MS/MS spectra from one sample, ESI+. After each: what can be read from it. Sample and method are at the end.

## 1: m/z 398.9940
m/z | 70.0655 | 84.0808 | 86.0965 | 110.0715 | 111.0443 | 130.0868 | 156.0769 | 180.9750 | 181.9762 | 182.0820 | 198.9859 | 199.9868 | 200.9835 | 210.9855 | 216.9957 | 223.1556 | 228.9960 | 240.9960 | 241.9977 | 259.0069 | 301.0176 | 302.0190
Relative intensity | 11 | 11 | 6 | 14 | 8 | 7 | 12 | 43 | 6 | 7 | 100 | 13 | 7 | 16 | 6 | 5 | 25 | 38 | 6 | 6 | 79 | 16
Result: Neutral losses: H3PO4 to 301.0176. By mass alone: 156.0769 C6H10N3O2+, 130.0868 C6H12NO2+, 111.0443 C6H7O2+, 110.0715 C5H8N3+, 86.0965 C5H12N+, 84.0808 C5H10N+, 70.0655 C4H8N+. No confident formula. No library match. Eluted at 20 s.

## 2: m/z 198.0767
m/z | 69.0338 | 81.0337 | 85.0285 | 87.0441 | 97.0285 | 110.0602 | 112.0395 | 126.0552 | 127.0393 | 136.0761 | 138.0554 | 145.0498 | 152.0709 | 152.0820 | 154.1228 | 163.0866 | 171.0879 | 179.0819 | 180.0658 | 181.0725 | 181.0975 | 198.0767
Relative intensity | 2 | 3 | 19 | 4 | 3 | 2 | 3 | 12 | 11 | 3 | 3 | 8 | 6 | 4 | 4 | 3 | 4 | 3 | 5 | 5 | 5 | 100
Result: Neutral losses: H2O to 180.0658, CH2O2 to 152.0709, C2H4O2 to 138.0554, C5H7NO3 to 69.0338. Tentative formulas, best first: C9H12NO4+, score 0.80. Top candidate: [M+H]+ of C9H11NO4. Assuming C9H12NO4+: assigned ions: 180.0658 C9H10NO3+, 152.0709 C8H10NO2+, 145.0498 C6H9O4+, 138.0554 C7H8NO2+, 136.0761 C8H10NO+, 127.0393 C6H7O3+, 126.0552 C6H8NO2+, 112.0395 C5H6NO2+, 110.0602 C6H8NO+, 97.0285 C5H5O2+, 87.0441 C4H7O2+, 85.0285 C4H5O2+, 81.0337 C5H5O+, 69.0338 C4H5O+. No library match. Eluted at 23 s.

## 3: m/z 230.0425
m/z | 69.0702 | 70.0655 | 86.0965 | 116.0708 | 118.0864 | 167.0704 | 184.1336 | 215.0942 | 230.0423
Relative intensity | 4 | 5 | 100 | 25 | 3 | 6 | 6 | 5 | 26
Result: Ion formula probably C10H9NNaO4+. Another ion of the same compound would help confirm this. Some main peaks are unassigned, so the spectrum may be mixed. Eluted at 43 s.

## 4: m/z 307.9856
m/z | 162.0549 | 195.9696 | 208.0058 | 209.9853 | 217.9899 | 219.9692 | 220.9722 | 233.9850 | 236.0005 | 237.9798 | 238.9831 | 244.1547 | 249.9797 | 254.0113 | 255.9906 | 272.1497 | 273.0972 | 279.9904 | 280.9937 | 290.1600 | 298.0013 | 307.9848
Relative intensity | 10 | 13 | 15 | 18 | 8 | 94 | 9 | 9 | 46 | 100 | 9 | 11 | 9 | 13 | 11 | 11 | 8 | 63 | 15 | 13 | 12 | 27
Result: Likely iron adduct ion: FeC11H10NO6+. Confidence 0.86. Eluted at 45 s.

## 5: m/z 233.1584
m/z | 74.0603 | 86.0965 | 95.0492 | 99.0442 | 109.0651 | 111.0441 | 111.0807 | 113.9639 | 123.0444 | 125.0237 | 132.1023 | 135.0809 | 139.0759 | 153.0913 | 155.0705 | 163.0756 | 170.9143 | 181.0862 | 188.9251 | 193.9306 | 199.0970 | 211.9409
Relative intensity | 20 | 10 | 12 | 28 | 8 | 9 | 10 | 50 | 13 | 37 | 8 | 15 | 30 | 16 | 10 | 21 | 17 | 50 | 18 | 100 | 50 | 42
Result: No confident formula. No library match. Eluted at 48 s.

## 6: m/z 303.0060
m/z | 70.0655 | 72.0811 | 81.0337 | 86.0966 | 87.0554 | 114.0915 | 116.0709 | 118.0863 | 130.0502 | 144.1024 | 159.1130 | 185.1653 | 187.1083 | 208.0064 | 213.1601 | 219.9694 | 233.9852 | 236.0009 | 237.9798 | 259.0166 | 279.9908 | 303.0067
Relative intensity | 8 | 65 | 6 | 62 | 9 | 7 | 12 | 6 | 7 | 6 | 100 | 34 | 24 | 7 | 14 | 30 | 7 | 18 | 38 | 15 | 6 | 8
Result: Neutral losses: CO2 to 259.0166. By mass alone: 87.0554 C3H7N2O+, 86.0966 C5H12N+, 81.0337 C5H5O+, 72.0811 C4H10N+, 70.0655 C4H8N+. No confident formula. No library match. Eluted at 48 s.

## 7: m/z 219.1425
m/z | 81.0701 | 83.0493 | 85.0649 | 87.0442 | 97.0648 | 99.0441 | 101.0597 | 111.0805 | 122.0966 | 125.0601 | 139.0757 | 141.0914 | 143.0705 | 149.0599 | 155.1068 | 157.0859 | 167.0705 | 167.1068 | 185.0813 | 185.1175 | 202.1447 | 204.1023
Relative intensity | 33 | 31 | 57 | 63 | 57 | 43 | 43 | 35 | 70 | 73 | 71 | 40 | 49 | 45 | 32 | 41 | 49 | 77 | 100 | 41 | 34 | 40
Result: By mass alone: 101.0597 C5H9O2+, 87.0442 C4H7O2+, 85.0649 C5H9O+. No confident formula. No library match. Eluted at 73 s.

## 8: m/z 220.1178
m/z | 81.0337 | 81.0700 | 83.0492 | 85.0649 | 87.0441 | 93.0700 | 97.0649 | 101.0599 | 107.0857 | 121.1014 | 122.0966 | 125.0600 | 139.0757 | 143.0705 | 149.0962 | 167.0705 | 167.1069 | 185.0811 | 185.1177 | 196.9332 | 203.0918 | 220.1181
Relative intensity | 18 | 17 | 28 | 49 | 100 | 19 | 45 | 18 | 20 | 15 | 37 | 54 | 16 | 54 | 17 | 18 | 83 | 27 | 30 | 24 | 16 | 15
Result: Ion formula probably C9H18NO5+. Confidence 0.83. Eluted at 80 s.
Peaks:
  220.1181: C9H18NO5+ precursor
  203.0918: C9H15O5+ (NH3 lost)
  185.0811: C9H13O4+ (H2O + NH3 lost)
  167.0705: C9H11O3+ (2 H2O + NH3 lost)
  143.0705: C7H11O3+ (C2H7NO2 lost)
  139.0757: C8H11O2+ (CH7NO3 lost)
  125.0600: C7H9O2+ (C2H9NO3 lost)
  122.0966: C8H12N+ (CH6O5 lost)
  107.0857: C8H11+ (CH7NO5 lost)
  101.0599: C5H9O2+ (C4H9NO3 lost)
  97.0649: C6H9O+ (C3H9NO4 lost)
  93.0700: C7H9+ (C2H9NO5 lost)
  87.0441: C4H7O2+ (C5H11NO3 lost)
  85.0649: C5H9O+ (C4H9NO4 lost)
  83.0492: C5H7O+ (C4H11NO4 lost)
  81.0700: C6H9+ (C3H9NO5 lost)
  81.0337: C5H5O+ (C4H13NO4 lost)

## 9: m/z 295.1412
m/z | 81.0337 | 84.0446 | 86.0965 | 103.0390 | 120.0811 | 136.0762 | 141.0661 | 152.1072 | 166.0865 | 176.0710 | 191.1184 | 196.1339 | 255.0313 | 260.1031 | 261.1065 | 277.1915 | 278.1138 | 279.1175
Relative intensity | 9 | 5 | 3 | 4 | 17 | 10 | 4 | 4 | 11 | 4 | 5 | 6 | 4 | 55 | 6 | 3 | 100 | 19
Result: Likely formula C13H15N3O4 ([M+NH4]+, ion C13H19N4O4+). Confidence 0.78. Eluted at 103 s.
Peaks:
  278.1138: C13H16N3O4+ (NH3 lost)
  260.1031: C13H14N3O3+ (H2O + NH3 lost)
  196.1339: C11H18NO2+ (C2HN3O2 lost)
  191.1184: C11H15N2O+ (C2H4N2O3 lost)
  176.0710: C10H10NO2+ (C3H9N3O2 lost)
  166.0865: C9H12NO2+ (C4H7N3O2 lost)
  141.0661: C6H9N2O2+ (C7H10N2O2 lost)
  136.0762: C8H10NO+ (C5H9N3O3 lost)
  120.0811: C8H10N+ (C5H9N3O4 lost)
  84.0446: C4H6NO+
  81.0337: C5H5O+

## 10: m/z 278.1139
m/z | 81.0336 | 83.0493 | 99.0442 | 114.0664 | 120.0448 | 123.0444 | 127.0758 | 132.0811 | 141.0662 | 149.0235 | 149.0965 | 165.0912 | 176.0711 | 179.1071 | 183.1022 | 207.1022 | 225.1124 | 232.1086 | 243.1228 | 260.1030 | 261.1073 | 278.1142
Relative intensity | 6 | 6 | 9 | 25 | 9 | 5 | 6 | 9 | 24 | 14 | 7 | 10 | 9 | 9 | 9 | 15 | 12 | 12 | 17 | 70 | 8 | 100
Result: Ion formula probably C13H16N3O4+. This scan alone may not settle the call. Confidence 0.79. Eluted at 108 s.
Peaks:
  278.1142: C13H16N3O4+ precursor
  260.1030: C13H14N3O3+ (H2O lost)
  232.1086: C12H14N3O2+ (CH2O2 lost)
  207.1022: C12H15O3+ (CHN3O lost)
  183.1022: C10H15O3+ (C3HN3O lost)
  179.1071: C11H15O2+ (C2HN3O2 lost)
  176.0711: C10H10NO2+ (C3H6N2O2 lost)
  165.0912: C10H13O2+ (C3H3N3O2 lost)
  149.0965: C10H13O+ (C3H3N3O3 lost)
  149.0235: C8H5O3+ (C5H11N3O lost)
  141.0662: C6H9N2O2+ (C7H7NO2 lost)
  132.0811: C9H10N+ (C4H6N2O4 lost)
  127.0758: C7H11O2+ (C6H5N3O2 lost)
  123.0444: C7H7O2+ (C6H9N3O2 lost)
  120.0448: C7H6NO+ (C6H10N2O3 lost)
  114.0664: C4H8N3O+ (C9H8O3 lost)
  99.0442: C5H7O2+ (C8H9N3O2 lost)
  83.0493: C5H7O+ (C8H9N3O3 lost)
  81.0336: C5H5O+ (C8H11N3O3 lost)

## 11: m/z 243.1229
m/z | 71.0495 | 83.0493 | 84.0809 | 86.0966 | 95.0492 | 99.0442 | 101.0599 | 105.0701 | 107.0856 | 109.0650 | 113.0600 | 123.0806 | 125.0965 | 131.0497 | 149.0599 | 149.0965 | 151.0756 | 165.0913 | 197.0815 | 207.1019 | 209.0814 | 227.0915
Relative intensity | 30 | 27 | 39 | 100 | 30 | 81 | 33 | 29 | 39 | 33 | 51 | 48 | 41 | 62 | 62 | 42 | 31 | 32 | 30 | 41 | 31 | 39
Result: Neutral losses: 2 H2O to 207.1019, C2H6O to 197.0815. By mass alone: 165.0913 C10H13O2+, 151.0756 C9H11O2+, 149.0965 C10H13O+, 125.0965 C8H13O+, 123.0806 C8H11O+, 113.0600 C6H9O2+, 109.0650 C7H9O+, 107.0856 C8H11+, 105.0701 C8H9+, 101.0599 C5H9O2+, 99.0442 C5H7O2+, 95.0492 C6H7O+, 86.0966 C5H12N+, 84.0809 C5H10N+, 83.0493 C5H7O+, 71.0495 C4H7O+. No confident formula. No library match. Eluted at 113 s.

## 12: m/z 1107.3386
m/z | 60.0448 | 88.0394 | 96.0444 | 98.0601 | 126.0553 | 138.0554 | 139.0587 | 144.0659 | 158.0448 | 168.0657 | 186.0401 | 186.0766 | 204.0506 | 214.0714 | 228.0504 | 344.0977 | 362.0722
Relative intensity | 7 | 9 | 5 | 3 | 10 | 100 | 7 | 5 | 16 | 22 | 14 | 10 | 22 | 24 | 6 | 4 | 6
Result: By mass alone: 168.0657 C8H10NO3+, 158.0448 C6H8NO4+, 138.0554 C7H8NO2+, 126.0553 C6H8NO2+, 88.0394 C3H6NO2+, 60.0448 C2H6NO+. No confident formula. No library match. Eluted at 117 s.

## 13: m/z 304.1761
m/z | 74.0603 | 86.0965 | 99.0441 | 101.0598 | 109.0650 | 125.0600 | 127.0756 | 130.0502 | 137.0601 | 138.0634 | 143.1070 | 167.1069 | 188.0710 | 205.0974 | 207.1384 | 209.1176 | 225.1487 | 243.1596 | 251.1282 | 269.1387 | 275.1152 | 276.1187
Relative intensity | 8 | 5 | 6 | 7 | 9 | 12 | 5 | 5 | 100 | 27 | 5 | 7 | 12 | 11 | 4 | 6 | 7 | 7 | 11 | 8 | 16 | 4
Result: Likely formula C14H22O6 ([M+NH4]+, ion C14H26NO6+). Confidence 0.76. Eluted at 118 s.
Peaks:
  269.1387: C14H21O5+ (H2O + NH3 lost)
  251.1282: C14H19O4+ (2 H2O + NH3 lost)
  243.1596: C13H23O4+ (CH3NO2 lost)
  225.1487: C13H21O3+ (CH5NO3 lost)
  209.1176: C12H17O3+ (C2H9NO3 lost)
  207.1384: C13H19O2+ (CH7NO4 lost)
  188.0710: C11H10NO2+ (C3H16O4 lost)
  167.1069: C10H15O2+ (C4H11NO4 lost)
  143.1070: C8H15O2+ (C6H11NO4 lost)
  137.0601: C8H9O2+ (C6H17NO4 lost)
  127.0756: C7H11O2+ (C7H15NO4 lost)
  125.0600: C7H9O2+ (C7H17NO4 lost)
  109.0650: C7H9O+ (C7H17NO5 lost)
  101.0598: C5H9O2+
  99.0441: C5H7O2+

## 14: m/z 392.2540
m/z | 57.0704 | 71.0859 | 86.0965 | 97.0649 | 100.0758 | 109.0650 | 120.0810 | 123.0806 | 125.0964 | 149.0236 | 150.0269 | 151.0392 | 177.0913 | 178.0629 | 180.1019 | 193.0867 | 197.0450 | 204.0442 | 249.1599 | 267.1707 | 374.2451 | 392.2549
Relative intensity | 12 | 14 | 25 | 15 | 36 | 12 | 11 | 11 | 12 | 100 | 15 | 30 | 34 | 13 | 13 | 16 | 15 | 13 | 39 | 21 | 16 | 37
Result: Ion formula probably C21H34N3O4+. Confidence 0.57. Eluted at 185 s.
Peaks:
  392.2549: C21H34N3O4+ precursor
  374.2451: C21H32N3O3+ (H2O lost)
  267.1707: C14H23N2O3+ (C7H11NO lost)
  249.1599: C14H21N2O2+ (C7H13NO2 lost)
  193.0867: C11H13O3+ (C10H21N3O lost)
  180.1019: C10H14NO2+
  178.0629: C10H10O3+•
  177.0913: C11H13O2+
  151.0392: C8H7O3+
  149.0236: C8H5O3+
  125.0964: C8H13O+
  123.0806: C8H11O+
  120.0810: C8H10N+
  109.0650: C7H9O+
  100.0758: C5H10NO+
  97.0649: C6H9O+
  86.0965: C5H12N+
  71.0859: C5H11+
  57.0704: C4H9+

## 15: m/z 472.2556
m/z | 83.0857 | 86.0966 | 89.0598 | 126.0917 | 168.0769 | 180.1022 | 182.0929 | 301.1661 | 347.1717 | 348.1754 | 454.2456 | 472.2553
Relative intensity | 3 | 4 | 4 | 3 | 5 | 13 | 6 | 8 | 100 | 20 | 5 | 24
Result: By mass alone: 168.0769 C7H10N3O2+. Tentative formulas, best first: C24H34N5O5+, score 0.30. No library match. Eluted at 189 s.

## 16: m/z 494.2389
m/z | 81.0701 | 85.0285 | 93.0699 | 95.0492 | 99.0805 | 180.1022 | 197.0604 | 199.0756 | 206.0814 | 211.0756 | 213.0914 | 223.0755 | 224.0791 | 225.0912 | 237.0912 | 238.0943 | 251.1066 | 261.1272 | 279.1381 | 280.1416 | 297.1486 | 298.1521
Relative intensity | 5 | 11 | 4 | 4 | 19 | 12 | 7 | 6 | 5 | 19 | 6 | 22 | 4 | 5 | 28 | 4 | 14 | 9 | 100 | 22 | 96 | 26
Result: Likely formula C25H32O9 ([M+NH4]+, ion C25H36NO9+). Confidence 0.98. Eluted at 191 s.
Peaks:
  297.1486: C19H21O3+ (C6H15NO6 lost)
  261.1272: C19H17O+
  251.1066: C17H15O2+
  237.0912: C16H13O2+
  225.0912: C15H13O2+
  223.0755: C15H11O2+
  213.0914: C14H13O2+
  211.0756: C14H11O2+
  206.0814: C11H12NO3+
  199.0756: C13H11O2+
  197.0604: C13H9O2+
  180.1022: C10H14NO2+
  99.0805: C6H11O+
  85.0285: C4H5O2+
  81.0701: C6H9+

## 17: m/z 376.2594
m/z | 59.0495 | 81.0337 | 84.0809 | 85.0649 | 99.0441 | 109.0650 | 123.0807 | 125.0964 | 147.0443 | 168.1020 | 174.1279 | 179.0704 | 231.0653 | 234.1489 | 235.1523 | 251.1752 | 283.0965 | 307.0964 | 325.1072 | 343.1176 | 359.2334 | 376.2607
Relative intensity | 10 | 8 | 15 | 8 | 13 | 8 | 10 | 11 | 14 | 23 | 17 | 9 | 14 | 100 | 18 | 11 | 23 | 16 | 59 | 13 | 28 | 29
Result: Neutral losses: NH3 to 359.2334. By mass alone: 174.1279 C12H16N+, 125.0964 C8H13O+, 123.0807 C8H11O+, 109.0650 C7H9O+, 99.0441 C5H7O2+, 85.0649 C5H9O+, 84.0809 C5H10N+, 81.0337 C5H5O+, 59.0495 C3H7O+. No confident formula. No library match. Eluted at 191 s.

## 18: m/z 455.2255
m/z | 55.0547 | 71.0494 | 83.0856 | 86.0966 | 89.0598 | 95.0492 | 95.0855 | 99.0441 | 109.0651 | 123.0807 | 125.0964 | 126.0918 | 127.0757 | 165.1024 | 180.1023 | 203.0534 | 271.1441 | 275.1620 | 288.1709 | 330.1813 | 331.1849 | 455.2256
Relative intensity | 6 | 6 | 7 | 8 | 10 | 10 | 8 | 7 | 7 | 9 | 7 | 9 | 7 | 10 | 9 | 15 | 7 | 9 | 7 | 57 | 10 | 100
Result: Neutral losses: C6H12O6 to 275.1620. By mass alone: 165.1024 C9H13N2O+, 127.0757 C7H11O2+, 126.0918 C7H12NO+, 125.0964 C8H13O+, 123.0807 C8H11O+, 109.0651 C7H9O+, 99.0441 C5H7O2+, 95.0855 C7H11+, 95.0492 C6H7O+, 89.0598 C4H9O2+, 86.0966 C5H12N+, 83.0856 C6H11+, 71.0494 C4H7O+, 55.0547 C4H7+. Tentative formulas, best first: C19H31N6O7+, score 0.33. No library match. Eluted at 198 s.

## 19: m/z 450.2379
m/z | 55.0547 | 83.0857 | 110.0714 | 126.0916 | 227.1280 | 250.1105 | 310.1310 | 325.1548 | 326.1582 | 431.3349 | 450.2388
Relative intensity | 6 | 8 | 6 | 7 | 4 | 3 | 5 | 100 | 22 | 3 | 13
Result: Ion formula probably C26H32N3O4+. Confidence 0.57. Eluted at 210 s.
Peaks:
  450.2388: C26H32N3O4+ precursor
  325.1548: C19H21N2O3+ (C7H11NO lost)
  126.0916: C7H12NO+
  110.0714: C5H8N3+
  83.0857: C6H11+
  55.0547: C4H7+

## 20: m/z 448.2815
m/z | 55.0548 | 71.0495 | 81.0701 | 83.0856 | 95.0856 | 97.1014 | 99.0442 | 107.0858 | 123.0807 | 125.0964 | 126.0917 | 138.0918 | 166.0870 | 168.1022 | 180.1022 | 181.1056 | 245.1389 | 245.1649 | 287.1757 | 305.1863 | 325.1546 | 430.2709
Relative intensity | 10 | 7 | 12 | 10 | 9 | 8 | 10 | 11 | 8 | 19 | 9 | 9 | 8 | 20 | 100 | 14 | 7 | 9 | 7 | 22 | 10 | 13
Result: Ion formula probably C24H38N3O5+. Confidence 0.61. Eluted at 224 s.
Peaks:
  430.2709: C24H36N3O4+ (H2O lost)
  305.1863: C17H25N2O3+ (C7H13NO2 lost)
  287.1757: C17H23N2O2+ (C7H15NO3 lost)
  245.1649: C15H21N2O+
  245.1389: C12H21O5+
  180.1022: C10H14NO2+
  168.1022: C9H14NO2+
  166.0870: C9H12NO2+
  138.0918: C8H12NO+
  126.0917: C7H12NO+
  125.0964: C8H13O+
  123.0807: C8H11O+
  107.0858: C8H11+
  99.0442: C5H7O2+
  97.1014: C7H13+
  95.0856: C7H11+
  83.0856: C6H11+
  81.0701: C6H9+
  71.0495: C4H7O+
  55.0548: C4H7+

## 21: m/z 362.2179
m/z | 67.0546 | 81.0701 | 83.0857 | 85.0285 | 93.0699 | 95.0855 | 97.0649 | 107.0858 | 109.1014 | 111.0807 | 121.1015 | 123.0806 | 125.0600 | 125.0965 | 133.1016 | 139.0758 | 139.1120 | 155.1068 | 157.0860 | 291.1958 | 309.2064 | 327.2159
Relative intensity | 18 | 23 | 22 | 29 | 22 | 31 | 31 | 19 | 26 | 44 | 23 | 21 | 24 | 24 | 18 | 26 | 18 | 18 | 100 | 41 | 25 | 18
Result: Ion formula probably C17H32NO7+. Confidence 0.54. Eluted at 226 s.
Peaks:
  157.0860: C8H13O3+
  155.1068: C9H15O2+
  139.1120: C9H15O+
  139.0758: C8H11O2+
  133.1016: C10H13+
  125.0965: C8H13O+
  125.0600: C7H9O2+
  123.0806: C8H11O+
  121.1015: C9H13+
  111.0807: C7H11O+
  109.1014: C8H13+
  107.0858: C8H11+
  97.0649: C6H9O+
  95.0855: C7H11+
  93.0699: C7H9+
  85.0285: C4H5O2+
  83.0857: C6H11+
  81.0701: C6H9+
  67.0546: C5H7+
Ranked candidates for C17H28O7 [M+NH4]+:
  Monic acid A, CC(=CC(=O)O)CC1OCC(CC2OC2C(C)C(C)O)C(O)C1O, p=15%
  other, p=85%

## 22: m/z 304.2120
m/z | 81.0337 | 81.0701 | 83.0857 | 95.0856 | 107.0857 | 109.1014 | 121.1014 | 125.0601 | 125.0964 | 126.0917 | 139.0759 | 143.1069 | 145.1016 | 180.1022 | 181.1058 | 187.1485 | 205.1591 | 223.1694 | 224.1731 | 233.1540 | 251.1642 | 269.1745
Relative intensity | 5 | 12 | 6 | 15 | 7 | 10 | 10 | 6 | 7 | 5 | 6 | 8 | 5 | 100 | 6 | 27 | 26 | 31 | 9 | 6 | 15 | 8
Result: Likely formula C15H26O5 ([M+NH4]+, ion C15H30NO5+). This scan alone may not settle the call. Confidence 0.89. Eluted at 227 s.
Peaks:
  269.1745: C15H25O4+ (H2O + NH3 lost)
  251.1642: C15H23O3+ (2 H2O + NH3 lost)
  233.1540: C15H21O2+ (H9NO3 lost)
  223.1694: C14H23O2+ (CH7NO3 lost)
  205.1591: C14H21O+ (CH9NO4 lost)
  187.1485: C14H19+ (CH11NO5 lost)
  145.1016: C11H13+ (C4H17NO5 lost)
  143.1069: C8H15O2+ (C7H15NO3 lost)
  139.0759: C8H11O2+ (C7H19NO3 lost)
  125.0964: C8H13O+ (C7H17NO4 lost)
  125.0601: C7H9O2+ (C8H21NO3 lost)
  121.1014: C9H13+ (C6H17NO5 lost)
  109.1014: C8H13+ (C7H17NO5 lost)
  107.0857: C8H11+ (C7H19NO5 lost)
  95.0856: C7H11+
  83.0857: C6H11+
  81.0701: C6H9+
  81.0337: C5H5O+

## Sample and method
Sample origin: Homo sapiens
Instrument: Q Exactive
Study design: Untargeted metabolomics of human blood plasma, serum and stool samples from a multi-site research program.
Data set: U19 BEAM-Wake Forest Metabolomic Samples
